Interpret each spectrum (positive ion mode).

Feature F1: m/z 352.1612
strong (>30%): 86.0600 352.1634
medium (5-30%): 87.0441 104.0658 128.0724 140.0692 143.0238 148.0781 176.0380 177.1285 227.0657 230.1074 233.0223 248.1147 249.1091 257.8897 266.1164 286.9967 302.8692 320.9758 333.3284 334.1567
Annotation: By mass alone: 87.0441 C4H7O2+, 86.0600 C4H8NO+. Retention 41 s.

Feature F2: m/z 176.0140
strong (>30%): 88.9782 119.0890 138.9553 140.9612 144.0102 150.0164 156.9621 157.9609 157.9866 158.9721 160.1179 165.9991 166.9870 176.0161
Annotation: Reads as inorganic or metal-containing ion. Retention 55 s.

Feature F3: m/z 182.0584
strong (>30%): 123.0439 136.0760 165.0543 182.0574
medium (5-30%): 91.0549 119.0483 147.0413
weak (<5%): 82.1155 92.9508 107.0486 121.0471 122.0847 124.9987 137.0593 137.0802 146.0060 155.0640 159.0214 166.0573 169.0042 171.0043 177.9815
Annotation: By mass alone: 123.0439 C7H7O2+, 91.0549 C7H7+. Retention 18 s.

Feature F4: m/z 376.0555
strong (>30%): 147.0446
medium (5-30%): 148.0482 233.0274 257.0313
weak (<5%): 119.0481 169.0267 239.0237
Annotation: Unassigned. Retention 88 s.

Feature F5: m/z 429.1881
strong (>30%): 120.0805 [C8H10N+] 249.1238 [C13H17N2O3+] 267.1347 [C13H19N2O4+] 429.1918 [C19H29N2O9+ precursor]
medium (5-30%): 146.0480 146.0640 147.0444 [C9H7O2+] 175.1234 [C11H15N2+] 179.1106 188.0721 203.1172 205.0962 210.0660 232.0976 [C13H14NO3+] 233.1054 [C13H15NO3+•] 235.0739 249.0831 267.0471 [C7H11N2O9+] 281.0774 [C12H13N2O6+] 351.1211 392.0975 405.1588
Annotation: Ion C19H29N2O9+, likely [M+H]+ of C19H28N2O9; structure open. A better scan would help confirm this. Retention 81 s.

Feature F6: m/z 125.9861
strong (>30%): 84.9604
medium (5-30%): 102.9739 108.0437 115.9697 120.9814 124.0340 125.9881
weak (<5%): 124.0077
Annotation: Probably not a sample metabolite as such: calcium adduct ion, CaC3H4NO2+. Retention 74 s.

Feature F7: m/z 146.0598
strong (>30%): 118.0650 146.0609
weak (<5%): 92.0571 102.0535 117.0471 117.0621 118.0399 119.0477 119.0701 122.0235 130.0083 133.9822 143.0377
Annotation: Mass differences fit CO to 118.0650. By mass alone: 118.0650 C8H8N+. Retention 81 s.

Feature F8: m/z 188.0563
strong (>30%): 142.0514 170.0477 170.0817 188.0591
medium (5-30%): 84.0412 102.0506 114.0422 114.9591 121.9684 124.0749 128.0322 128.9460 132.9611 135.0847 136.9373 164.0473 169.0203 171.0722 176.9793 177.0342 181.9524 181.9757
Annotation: The ion is C7H10NO5+. A better scan would help confirm this. Much of the strong signal is not assigned to this ion. Retention 29 s.

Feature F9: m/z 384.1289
strong (>30%): 177.0547 [C10H9O3+] 207.0529 [C10H9NO4+•] 222.0761 [C11H12NO4+] 384.1301 [C17H22NO9+ precursor]
medium (5-30%): 145.0288 [C9H5O2+] 208.0561 223.0778
weak (<5%): 149.0611 165.1241 177.0998 178.0587
Annotation: Ion C17H22NO9+, likely [M+H]+ of C17H21NO9; structure open. Retention 90 s.

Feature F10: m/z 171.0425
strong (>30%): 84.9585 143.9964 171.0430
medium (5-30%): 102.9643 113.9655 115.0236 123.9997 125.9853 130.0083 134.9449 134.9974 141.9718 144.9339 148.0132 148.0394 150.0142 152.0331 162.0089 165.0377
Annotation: Best ion formula, uncertain: C9H8NaO2+. This ion alone may not settle the call. Much of the strong signal is not assigned to this ion. Retention 31 s.

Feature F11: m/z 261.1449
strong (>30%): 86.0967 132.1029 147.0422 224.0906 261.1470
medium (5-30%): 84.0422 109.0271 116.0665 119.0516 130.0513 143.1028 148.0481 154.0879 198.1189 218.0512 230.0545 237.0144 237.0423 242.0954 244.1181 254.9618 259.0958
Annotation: The ion is C11H21N2O5+. A better scan would help confirm this. Retention 84 s.

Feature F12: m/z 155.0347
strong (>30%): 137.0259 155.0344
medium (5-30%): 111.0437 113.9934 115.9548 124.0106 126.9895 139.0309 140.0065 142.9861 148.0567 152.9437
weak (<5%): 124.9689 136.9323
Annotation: The ion is C7H7O4+. A better scan would help confirm this. Retention 65 s.

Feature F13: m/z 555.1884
strong (>30%): 289.0902 [C10H18NaO8+]
medium (5-30%): 203.0526 [C6H12NaO6+] 290.0943
weak (<5%): 127.0361 185.0390 286.0818 323.0716
Annotation: Best ion formula, uncertain: C20H36NaO16+. Retention 27 s.

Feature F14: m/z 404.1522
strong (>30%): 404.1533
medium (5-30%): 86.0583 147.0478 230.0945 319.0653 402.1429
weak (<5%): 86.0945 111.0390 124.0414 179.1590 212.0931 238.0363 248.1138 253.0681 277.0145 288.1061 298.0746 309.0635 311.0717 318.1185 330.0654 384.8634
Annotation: Best ion formula, uncertain: C15H27NNaO10+. This ion alone may not settle the call. Retention 78 s.

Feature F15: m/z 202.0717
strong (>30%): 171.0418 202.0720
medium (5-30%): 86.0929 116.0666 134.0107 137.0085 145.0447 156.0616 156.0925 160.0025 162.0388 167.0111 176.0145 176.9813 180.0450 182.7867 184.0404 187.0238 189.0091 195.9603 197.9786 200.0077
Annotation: The ion is C8H12NO5+. A better scan would help confirm this. Much of the strong signal is not assigned to this ion. Retention 37 s.

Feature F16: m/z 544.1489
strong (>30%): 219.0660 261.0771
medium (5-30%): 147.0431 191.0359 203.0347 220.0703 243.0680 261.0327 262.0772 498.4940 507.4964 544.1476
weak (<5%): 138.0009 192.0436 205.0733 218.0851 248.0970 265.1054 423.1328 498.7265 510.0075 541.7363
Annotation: Not annotated. Retention 89 s.

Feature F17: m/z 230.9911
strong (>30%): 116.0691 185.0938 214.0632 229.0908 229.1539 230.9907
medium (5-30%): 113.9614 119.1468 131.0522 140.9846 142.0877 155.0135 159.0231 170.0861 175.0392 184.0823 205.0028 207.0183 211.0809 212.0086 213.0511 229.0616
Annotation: Best ion formula, uncertain: C6H8KO7+. This ion alone may not settle the call. Retention 21 s.

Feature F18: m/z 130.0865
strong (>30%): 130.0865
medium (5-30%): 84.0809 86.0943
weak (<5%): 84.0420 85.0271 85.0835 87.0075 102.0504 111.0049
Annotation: The ion is C6H12NO2+. A better scan would help confirm this. Retention 21 s.

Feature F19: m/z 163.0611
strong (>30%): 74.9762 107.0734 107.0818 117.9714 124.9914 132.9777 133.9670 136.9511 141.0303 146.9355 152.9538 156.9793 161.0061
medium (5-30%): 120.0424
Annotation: Best ion formula, uncertain: C6H11O5+. A better scan would help confirm this. Much of the strong signal is not assigned to this ion. Retention 37 s.

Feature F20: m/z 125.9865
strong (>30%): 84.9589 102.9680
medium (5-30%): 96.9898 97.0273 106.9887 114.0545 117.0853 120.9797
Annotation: Probably not a sample metabolite as such: calcium adduct ion, CaC3H4NO2+. Retention 38 s.

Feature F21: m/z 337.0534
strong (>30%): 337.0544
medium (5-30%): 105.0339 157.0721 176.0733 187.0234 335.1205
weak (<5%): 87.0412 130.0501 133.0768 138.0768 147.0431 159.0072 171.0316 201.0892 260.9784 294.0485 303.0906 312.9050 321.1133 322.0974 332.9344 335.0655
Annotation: By mass alone: 133.0768 C8H9N2+, 130.0501 C5H8NO3+. Retention 86 s.

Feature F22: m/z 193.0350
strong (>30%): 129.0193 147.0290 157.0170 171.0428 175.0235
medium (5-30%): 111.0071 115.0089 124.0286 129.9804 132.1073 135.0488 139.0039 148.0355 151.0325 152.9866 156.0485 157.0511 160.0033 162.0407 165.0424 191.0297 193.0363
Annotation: Ion C6H9O7+, likely [M+H]+ of C6H8O7; structure open. Retention 23 s.

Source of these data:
Source: Citrus sinensis
Instrument: maXis 4G
Preparation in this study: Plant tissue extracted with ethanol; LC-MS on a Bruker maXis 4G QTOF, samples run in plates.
Study design: Citrus trees in groves affected by huanglongbing (HLB, citrus greening) were sampled for leaves, roots and budwood, and extracted with ethanol for untargeted metabolomics. The design compares tissues and disease ratings across rootstocks, scions and groves.
Hlb disease rating: 3
Material: Roots
Strain: Hamlin
Genotype: rootstock: Swingle
Data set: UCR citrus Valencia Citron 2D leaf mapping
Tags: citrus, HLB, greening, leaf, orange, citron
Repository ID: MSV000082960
